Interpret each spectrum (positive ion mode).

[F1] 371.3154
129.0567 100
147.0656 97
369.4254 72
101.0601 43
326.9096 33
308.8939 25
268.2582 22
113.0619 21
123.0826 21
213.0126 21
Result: Tentative composition C22H43O4+. Some main peaks are unassigned, so the spectrum may be mixed. Elutes at 8.3 min.

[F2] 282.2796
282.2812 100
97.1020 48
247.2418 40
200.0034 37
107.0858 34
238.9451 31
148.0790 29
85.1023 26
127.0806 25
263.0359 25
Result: Tentative composition C18H36NO+. Some main peaks are unassigned, so the spectrum may be mixed. Elutes at 8.3 min.

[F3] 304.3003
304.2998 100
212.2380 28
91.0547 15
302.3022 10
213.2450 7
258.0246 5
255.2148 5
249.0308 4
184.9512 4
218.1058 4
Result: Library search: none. No confident formula. Elutes at 8.3 min.

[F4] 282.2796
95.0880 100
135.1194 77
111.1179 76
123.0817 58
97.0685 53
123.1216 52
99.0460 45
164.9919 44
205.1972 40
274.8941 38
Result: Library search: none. No confident formula. Elutes at 8.3 min.

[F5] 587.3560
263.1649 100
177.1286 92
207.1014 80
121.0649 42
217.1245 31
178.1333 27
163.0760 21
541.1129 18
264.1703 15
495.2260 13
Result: [M+H]+ of C34H50O8; a weak lead is Cc1cc(CCC(=O)OCCOCCOCCOC(=O)CCc2cc(C)c(O)c(C(C)(C)C)c2)cc(C(C)(C)C)c1O or something close to it. Class: Benzene and substituted derivatives. Estimated probability 0.59. Elutes at 8.3 min.
Fragment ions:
  121.0649 C8H9O+
  163.0760 C10H11O2+
  177.1286 C12H17O+
  217.1245 C14H17O2+
  263.1649 C16H23O3+
Chance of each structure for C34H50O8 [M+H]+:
  Cc1cc(CCC(=O)OCCOCCOCCOC(=O)CCc2cc(C)c(O)c(C(C)(C)C)c2)cc(C(C)(C)C)c1O, p=0.42
  something else, p=0.58

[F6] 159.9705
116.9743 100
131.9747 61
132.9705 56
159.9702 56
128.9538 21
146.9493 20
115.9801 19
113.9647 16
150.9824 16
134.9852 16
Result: Likely inorganic or metal-containing ion. Estimated probability 0.65. Elutes at 8.3 min.

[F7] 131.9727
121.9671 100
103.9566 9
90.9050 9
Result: Likely inorganic or metal-containing ion. Estimated probability 0.80. Elutes at 8.3 min.

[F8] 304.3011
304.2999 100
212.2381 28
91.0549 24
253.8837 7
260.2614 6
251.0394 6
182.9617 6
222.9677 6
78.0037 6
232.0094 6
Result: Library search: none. No confident formula. Elutes at 8.3 min.

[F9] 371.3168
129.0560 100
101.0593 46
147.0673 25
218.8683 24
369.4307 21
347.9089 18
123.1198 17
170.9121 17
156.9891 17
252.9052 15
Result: Tentative composition C22H43O4+. A better scan would help confirm this. Some main peaks are unassigned, so the spectrum may be mixed. Elutes at 8.3 min.

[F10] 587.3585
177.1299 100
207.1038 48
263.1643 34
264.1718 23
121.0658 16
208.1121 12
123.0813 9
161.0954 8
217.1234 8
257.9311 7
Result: [M+H]+ of C34H50O8; a weak lead is Cc1cc(CCC(=O)OCCOCCOCCOC(=O)CCc2cc(C)c(O)c(C(C)(C)C)c2)cc(C(C)(C)C)c1O or something close to it. Class: Benzene and substituted derivatives. Estimated probability 0.66. Elutes at 8.3 min.
Fragment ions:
  121.0658 C8H9O+
  123.0813 C8H11O+
  177.1299 C12H17O+
  207.1038 C12H15O3+
  208.1121 C12H16O3+•
  217.1234 C14H17O2+
Chance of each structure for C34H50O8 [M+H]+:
  Cc1cc(CCC(=O)OCCOCCOCCOC(=O)CCc2cc(C)c(O)c(C(C)(C)C)c2)cc(C(C)(C)C)c1O, p=0.43
  something else, p=0.57

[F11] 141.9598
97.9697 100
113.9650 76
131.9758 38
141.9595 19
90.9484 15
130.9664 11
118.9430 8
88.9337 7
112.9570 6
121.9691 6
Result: Likely inorganic or metal-containing ion. Estimated probability 0.80. Elutes at 8.3 min.

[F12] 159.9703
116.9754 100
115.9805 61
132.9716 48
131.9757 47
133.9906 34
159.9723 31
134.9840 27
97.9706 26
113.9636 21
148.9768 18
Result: Likely inorganic or metal-containing ion. Estimated probability 0.65. Elutes at 8.3 min.

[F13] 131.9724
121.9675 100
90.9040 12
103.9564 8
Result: Likely inorganic or metal-containing ion. Estimated probability 0.80. Elutes at 8.3 min.

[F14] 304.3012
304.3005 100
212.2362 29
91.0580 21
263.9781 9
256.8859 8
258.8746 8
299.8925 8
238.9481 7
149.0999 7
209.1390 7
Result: The ion is C21H38N+. A better scan would help confirm this. Elutes at 8.3 min.

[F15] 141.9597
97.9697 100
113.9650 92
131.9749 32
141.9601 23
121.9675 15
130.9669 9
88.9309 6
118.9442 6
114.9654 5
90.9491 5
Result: Likely inorganic or metal-containing ion. Estimated probability 0.80. Elutes at 8.3 min.

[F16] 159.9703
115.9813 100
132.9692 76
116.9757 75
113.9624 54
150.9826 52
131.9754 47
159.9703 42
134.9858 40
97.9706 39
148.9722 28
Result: Tentative composition C4H2NO4S+. This spectrum alone may not be enough to confirm it. Some main peaks are unassigned, so the spectrum may be mixed. Elutes at 8.3 min.

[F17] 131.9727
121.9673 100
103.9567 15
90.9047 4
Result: Likely inorganic or metal-containing ion. Estimated probability 0.80. Elutes at 8.3 min.

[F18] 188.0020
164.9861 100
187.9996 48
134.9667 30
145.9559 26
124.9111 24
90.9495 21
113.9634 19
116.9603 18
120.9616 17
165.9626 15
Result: Likely inorganic or metal-containing ion. Estimated probability 0.65. Elutes at 8.4 min.

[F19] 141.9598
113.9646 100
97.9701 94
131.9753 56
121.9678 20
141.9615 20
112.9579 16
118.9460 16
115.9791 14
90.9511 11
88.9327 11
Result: Likely inorganic or metal-containing ion. Estimated probability 0.80. Elutes at 8.4 min.

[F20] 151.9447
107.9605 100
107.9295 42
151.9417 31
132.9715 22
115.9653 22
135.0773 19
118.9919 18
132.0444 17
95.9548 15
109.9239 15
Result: Likely inorganic or metal-containing ion. Estimated probability 0.65. Elutes at 8.4 min.

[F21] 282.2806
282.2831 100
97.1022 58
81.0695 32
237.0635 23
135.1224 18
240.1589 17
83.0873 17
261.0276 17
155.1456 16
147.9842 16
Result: Tentative composition C18H36NO+. A better scan would help confirm this. Some main peaks are unassigned, so the spectrum may be mixed. Elutes at 8.4 min.

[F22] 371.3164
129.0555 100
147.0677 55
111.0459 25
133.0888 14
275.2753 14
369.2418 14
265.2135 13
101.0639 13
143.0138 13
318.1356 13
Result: Tentative composition C22H43O4+. Some main peaks are unassigned, so the spectrum may be mixed. Elutes at 8.4 min.

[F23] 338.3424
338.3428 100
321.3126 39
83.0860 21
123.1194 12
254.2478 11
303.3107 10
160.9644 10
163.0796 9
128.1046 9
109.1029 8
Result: The ion is C22H44NO+. Elutes at 8.5 min.

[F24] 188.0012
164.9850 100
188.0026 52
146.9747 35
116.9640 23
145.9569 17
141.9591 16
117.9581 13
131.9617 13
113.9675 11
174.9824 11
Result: Likely inorganic or metal-containing ion. Estimated probability 0.65. Elutes at 8.5 min.

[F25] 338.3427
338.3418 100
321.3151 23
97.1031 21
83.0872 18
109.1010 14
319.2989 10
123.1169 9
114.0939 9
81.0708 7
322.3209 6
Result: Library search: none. No confident formula. Elutes at 8.5 min.

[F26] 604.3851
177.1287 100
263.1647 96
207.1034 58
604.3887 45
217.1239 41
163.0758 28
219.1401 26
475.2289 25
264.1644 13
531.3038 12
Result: Likely Cc1cc(CCC(=O)OCCOCCOCCOC(=O)CCc2cc(C)c(O)c(C(C)(C)C)c2)cc(C(C)(C)C)c1O or a close isomer (C34H50O8, [M+NH4]+). Class: Benzene and substituted derivatives. Estimated probability 0.74. Elutes at 8.5 min.
Fragment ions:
  163.0758 C10H11O2+
  177.1287 C12H17O+
  207.1034 C12H15O3+
  217.1239 C14H17O2+
  219.1401 C14H19O2+
  604.3887 C34H54NO8+ precursor
Chance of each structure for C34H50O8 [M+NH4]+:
  Cc1cc(CCC(=O)OCCOCCOCCOC(=O)CCc2cc(C)c(O)c(C(C)(C)C)c2)cc(C(C)(C)C)c1O, p=0.43
  something else, p=0.57

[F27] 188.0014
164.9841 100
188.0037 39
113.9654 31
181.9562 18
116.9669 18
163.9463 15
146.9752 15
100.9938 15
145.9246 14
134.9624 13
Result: Likely inorganic or metal-containing ion. Estimated probability 0.65. Elutes at 8.5 min.

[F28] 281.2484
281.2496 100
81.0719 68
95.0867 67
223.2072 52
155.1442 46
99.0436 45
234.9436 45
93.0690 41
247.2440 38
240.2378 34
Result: Tentative composition C18H33O2+. Some main peaks are unassigned, so the spectrum may be mixed. Elutes at 8.5 min.

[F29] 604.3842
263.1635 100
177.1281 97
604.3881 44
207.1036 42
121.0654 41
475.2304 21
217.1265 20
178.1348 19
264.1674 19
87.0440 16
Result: The ion is C34H54NO8+. A better scan would help confirm this. Elutes at 8.5 min.

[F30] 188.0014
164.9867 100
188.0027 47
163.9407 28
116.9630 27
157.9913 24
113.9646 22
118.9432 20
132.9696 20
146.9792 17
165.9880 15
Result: Likely inorganic or metal-containing ion. Estimated probability 0.65. Elutes at 8.5 min.

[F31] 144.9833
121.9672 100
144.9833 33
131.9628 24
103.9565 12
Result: Probably not a sample metabolite as such: chromium adduct ion, CrC2H7NO3+. A better scan would help confirm this. Estimated probability 0.74. Elutes at 8.5 min.

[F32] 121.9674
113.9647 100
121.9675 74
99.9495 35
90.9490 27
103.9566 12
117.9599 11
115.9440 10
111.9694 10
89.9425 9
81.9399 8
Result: Likely inorganic or metal-containing ion. Estimated probability 0.80. Elutes at 8.5 min.

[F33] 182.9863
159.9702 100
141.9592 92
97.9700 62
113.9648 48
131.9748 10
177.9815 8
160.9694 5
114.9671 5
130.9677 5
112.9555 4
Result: Likely inorganic or metal-containing ion. Estimated probability 0.80. Elutes at 8.5 min.

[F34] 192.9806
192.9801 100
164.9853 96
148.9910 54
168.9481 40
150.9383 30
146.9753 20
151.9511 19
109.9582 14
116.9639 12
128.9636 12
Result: Likely inorganic or metal-containing ion. Estimated probability 0.80. Elutes at 8.5 min.

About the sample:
Instrument: maXis 4G
Run type: blank
Project: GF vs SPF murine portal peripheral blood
